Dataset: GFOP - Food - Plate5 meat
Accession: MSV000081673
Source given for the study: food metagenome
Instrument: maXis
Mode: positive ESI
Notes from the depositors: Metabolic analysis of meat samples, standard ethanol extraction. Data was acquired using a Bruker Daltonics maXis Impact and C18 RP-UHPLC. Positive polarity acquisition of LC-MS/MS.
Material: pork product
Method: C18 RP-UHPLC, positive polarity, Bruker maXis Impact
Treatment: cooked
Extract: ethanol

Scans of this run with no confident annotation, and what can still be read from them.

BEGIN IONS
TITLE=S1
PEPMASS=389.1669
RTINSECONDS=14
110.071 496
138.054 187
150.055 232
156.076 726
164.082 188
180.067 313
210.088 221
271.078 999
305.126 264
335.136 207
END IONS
Ion C15H25N4O8+, likely [M+H]+ of C15H24N4O8; structure open. A better scan would help confirm this.
Ranked candidates for C15H24N4O8 [M+H]+: 0.12 O=C(CCNCC(=O)C(O)C(O)C(O)CO)NC(Cc1cnc[nH]1)C(=O)O (in silico) | 0.88 other
Fragment ions: m/z 110.071 C5H8N3+ | m/z 150.055 C8H8NO2+ | m/z 156.076 C6H10N3O2+ | m/z 164.082 C8H10N3O+ | m/z 180.067 C9H10NO3+ | m/z 210.088 C9H12N3O3+ | m/z 335.136 C15H19N4O5+

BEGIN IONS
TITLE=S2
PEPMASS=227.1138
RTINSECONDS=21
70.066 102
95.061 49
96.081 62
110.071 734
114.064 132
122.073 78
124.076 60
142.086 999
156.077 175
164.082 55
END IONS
Best ion formula, uncertain: C9H15N4O3+. A better scan would help confirm this.
Ranked candidates for C9H14N4O3 [M+H]+: 0.44 Carnosine, NCCC(=O)NC(Cc1cnc[nH]1)C(=O)O | 0.56 other
Fragment ions: m/z 70.066 C4H8N+ | m/z 95.061 C5H7N2+ | m/z 96.081 C6H10N+ | m/z 110.071 C5H8N3+ | m/z 122.073 C6H8N3+ | m/z 124.076 C7H10NO+ | m/z 142.086 C7H12NO2+ | m/z 156.077 C6H10N3O2+ | m/z 164.082 C8H10N3O+

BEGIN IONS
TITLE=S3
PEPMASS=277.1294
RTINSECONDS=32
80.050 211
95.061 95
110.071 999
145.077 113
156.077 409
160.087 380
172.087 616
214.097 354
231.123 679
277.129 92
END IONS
Likely O=C(CCn1cccc1)NC(Cc1cnc[nH]1)C(=O)O (C13H16N4O3, [M+H]+). Class: Carboxylic acids and derivatives.
Ranked candidates for C13H16N4O3 [M+H]+: 0.75 O=C(CCn1cccc1)NC(Cc1cnc[nH]1)C(=O)O | 0.25 other
Fragment ions: m/z 80.050 C5H6N+ | m/z 95.061 C5H7N2+ | m/z 110.071 C5H8N3+ histidine immonium | m/z 145.077 C9H9N2+ | m/z 156.077 C6H10N3O2+ | m/z 160.087 C9H10N3+ | m/z 172.087 C10H10N3+ | m/z 214.097 C12H12N3O+ | m/z 231.123 C12H15N4O+ | m/z 277.129 C13H17N4O3+ (precursor)

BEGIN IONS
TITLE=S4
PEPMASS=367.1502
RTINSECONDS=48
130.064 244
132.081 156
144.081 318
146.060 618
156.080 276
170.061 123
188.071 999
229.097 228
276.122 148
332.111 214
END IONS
Likely 1-beta-D-Glucopyranosyl-L-tryptophan, NC(Cc1cn(C2OC(CO)C(O)C(O)C2O)c2ccccc12)C(=O)O (C17H22N2O7, [M+H]+). Class: Nucleoside and nucleotide analogues.
Ranked candidates for C17H22N2O7 [M+H]+: 0.71 1-beta-D-Glucopyranosyl-L-tryptophan, NC(Cc1cn(C2OC(CO)C(O)C(O)C2O)c2ccccc12)C(=O)O | 0.09 Tryptophan 2-C-mannoside, NC(Cc1c(C2OC(CO)C(O)C(O)C2O)[nH]c2ccccc12)C(=O)O | 0.20 other
Fragment ions: m/z 130.064 C9H8N+ indolylmethyl (quinolinium) | m/z 132.081 C9H10N+ | m/z 144.081 C10H10N+ | m/z 146.060 C9H8NO+ | m/z 156.080 C11H10N+ | m/z 170.061 C11H8NO+ | m/z 188.071 C11H10NO2+ | m/z 229.097 C13H13N2O2+ | m/z 332.111 C17H18NO6+

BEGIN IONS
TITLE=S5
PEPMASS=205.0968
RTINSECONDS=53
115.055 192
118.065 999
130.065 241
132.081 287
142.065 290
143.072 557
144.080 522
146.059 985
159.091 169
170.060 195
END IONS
Likely Tryptophan, NC(Cc1c[nH]c2ccccc12)C(=O)O (C11H12N2O2, [M+H]+). Class: Indoles and derivatives.
Ranked candidates for C11H12N2O2 [M+H]+: 0.72 Tryptophan, NC(Cc1c[nH]c2ccccc12)C(=O)O | 0.28 other
Fragment ions: m/z 115.055 C9H7+ | m/z 118.065 C8H8N+ | m/z 130.065 C9H8N+ indolylmethyl (quinolinium) | m/z 132.081 C9H10N+ | m/z 142.065 C10H8N+ | m/z 144.080 C10H10N+ | m/z 146.059 C9H8NO+ | m/z 159.091 C10H11N2+ tryptophan immonium | m/z 170.060 C11H8NO+

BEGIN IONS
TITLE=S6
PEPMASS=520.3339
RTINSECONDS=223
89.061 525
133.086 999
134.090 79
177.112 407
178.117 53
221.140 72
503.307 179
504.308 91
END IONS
Likely undecaethylene glycol, OCCOCCOCCOCCOCCOCCOCCOCCOCCOCCOCCO (C22H46O12, [M+NH4]+). Class: Organooxygen compounds.
Ranked candidates for C22H46O12 [M+NH4]+: 0.85 undecaethylene glycol, OCCOCCOCCOCCOCCOCCOCCOCCOCCOCCOCCO | 0.15 other
Fragment ions: m/z 89.061 C4H9O2+ | m/z 177.112 C8H17O4+ | m/z 221.140 C10H21O5+ | m/z 503.307 C22H47O12+ | m/z 504.308 C21H46NO12+

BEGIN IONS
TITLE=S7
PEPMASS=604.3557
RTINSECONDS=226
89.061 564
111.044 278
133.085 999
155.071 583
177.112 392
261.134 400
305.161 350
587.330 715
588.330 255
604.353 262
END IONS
The ion is C26H54NO14+. A better scan would help confirm this.
Fragment ions: m/z 89.061 C4H9O2+ | m/z 111.044 C6H7O2+ | m/z 155.071 C8H11O3+ | m/z 177.112 C8H17O4+ | m/z 261.134 C12H21O6+ | m/z 305.161 C14H25O7+ | m/z 587.330 C26H51O14+ | m/z 588.330 C25H50NO14+ | m/z 604.353 C26H54NO14+ (precursor)

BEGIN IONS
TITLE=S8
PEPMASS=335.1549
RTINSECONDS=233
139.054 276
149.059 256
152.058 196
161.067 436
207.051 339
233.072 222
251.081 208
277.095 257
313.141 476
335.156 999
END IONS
Reads as metal adduct ion.

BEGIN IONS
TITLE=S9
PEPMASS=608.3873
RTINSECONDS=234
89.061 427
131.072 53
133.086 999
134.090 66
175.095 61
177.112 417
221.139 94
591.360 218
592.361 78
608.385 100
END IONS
Likely HO-PEG13-OH, OCCOCCOCCOCCOCCOCCOCCOCCOCCOCCOCCOCCOCCO (C26H54O14, [M+NH4]+). Class: Organooxygen compounds.
Ranked candidates for C26H54O14 [M+NH4]+: 0.86 HO-PEG13-OH, OCCOCCOCCOCCOCCOCCOCCOCCOCCOCCOCCOCCOCCO | 0.14 other
Fragment ions: m/z 89.061 C4H9O2+ | m/z 131.072 C6H11O3+ | m/z 175.095 C8H15O4+ | m/z 177.112 C8H17O4+ | m/z 221.139 C10H21O5+ | m/z 591.360 C26H55O14+ | m/z 608.385 C26H58NO14+ (precursor)

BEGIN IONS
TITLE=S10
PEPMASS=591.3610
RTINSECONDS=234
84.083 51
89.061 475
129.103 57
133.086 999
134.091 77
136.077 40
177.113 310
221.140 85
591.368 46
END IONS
Likely HO-PEG13-OH, OCCOCCOCCOCCOCCOCCOCCOCCOCCOCCOCCOCCOCCO (C26H54O14, [M+H]+). Class: Organooxygen compounds. A better scan would help confirm this.
Ranked candidates for C26H54O14 [M+H]+: 0.76 HO-PEG13-OH, OCCOCCOCCOCCOCCOCCOCCOCCOCCOCCOCCOCCOCCO | 0.24 other
Fragment ions: m/z 89.061 C4H9O2+ | m/z 177.113 C8H17O4+ | m/z 221.140 C10H21O5+ | m/z 591.368 C26H55O14+ (precursor)

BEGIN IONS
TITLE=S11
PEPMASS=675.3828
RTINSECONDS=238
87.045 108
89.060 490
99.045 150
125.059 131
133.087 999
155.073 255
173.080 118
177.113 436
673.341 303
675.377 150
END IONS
Best ion formula, uncertain: C30H59O16+. This ion alone may not settle the call.
Fragment ions: m/z 87.045 C4H7O2+ | m/z 89.060 C4H9O2+ | m/z 99.045 C5H7O2+ | m/z 125.059 C7H9O2+ | m/z 155.073 C8H11O3+ | m/z 173.080 C8H13O4+ | m/z 177.113 C8H17O4+ | m/z 675.377 C30H59O16+ (precursor)

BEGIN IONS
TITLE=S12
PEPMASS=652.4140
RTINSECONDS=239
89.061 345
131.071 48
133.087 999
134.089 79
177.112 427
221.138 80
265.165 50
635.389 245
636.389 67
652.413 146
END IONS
Likely HO-PEG14-OH, OCCOCCOCCOCCOCCOCCOCCOCCOCCOCCOCCOCCOCCOCCO (C28H58O15, [M+NH4]+). Class: Organooxygen compounds.
Ranked candidates for C28H58O15 [M+NH4]+: 0.86 HO-PEG14-OH, OCCOCCOCCOCCOCCOCCOCCOCCOCCOCCOCCOCCOCCOCCO | 0.14 other
Fragment ions: m/z 89.061 C4H9O2+ | m/z 131.071 C6H11O3+ | m/z 177.112 C8H17O4+ | m/z 221.138 C10H21O5+ | m/z 265.165 C12H25O6+ | m/z 635.389 C28H59O15+ | m/z 636.389 C27H58NO15+ | m/z 652.413 C28H62NO15+ (precursor)

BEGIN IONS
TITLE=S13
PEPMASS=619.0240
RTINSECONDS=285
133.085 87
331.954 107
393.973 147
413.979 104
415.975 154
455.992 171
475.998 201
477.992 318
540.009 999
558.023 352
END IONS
Reads as inorganic or metal-containing ion.

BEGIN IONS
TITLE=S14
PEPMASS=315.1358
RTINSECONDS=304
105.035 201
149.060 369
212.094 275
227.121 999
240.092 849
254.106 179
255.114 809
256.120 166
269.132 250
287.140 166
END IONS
Best ion formula, uncertain: C17H19N2O4+.
Ranked candidates for C17H18N2O4 [M+H]+: 0.11 DMCM, CCc1c(C(=O)OC)ncc2[nH]c3cc(OC)c(OC)cc3c12 | 0.89 other
Fragment ions: m/z 105.035 C7H5O+ | m/z 149.060 C9H9O2+ | m/z 212.094 C10H14NO4+ | m/z 227.121 C14H15N2O+ | m/z 255.114 C15H15N2O2+ | m/z 269.132 C16H17N2O2+ | m/z 287.140 C16H19N2O3+

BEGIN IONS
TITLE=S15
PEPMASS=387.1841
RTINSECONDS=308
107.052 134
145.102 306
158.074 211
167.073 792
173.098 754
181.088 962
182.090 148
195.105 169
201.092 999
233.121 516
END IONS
Tentatively Fragransin B2, COc1cc(C2OC(c3cc(OC)c(O)c(OC)c3)C(C)C2C)cc(OC)c1O or a related isomer (C22H28O7, [M+H-H2O]+). Class: Furanoid lignans.
Ranked candidates for C22H28O7 [M+H-H2O]+: 0.23 Fragransin B2, COc1cc(C2OC(c3cc(OC)c(O)c(OC)c3)C(C)C2C)cc(OC)c1O | 0.04 COc1cc(C2OC(c3cc(O)c(OC)c(OC)c3)C(C)C2C)cc(OC)c1O (in silico) | 0.73 other
Fragment ions: m/z 145.102 C11H13+ | m/z 167.073 C9H11O3+ | m/z 173.098 C12H13O+ | m/z 181.088 C10H13O3+ | m/z 195.105 C11H15O3+ | m/z 201.092 C13H13O2+ | m/z 233.121 C14H17O3+
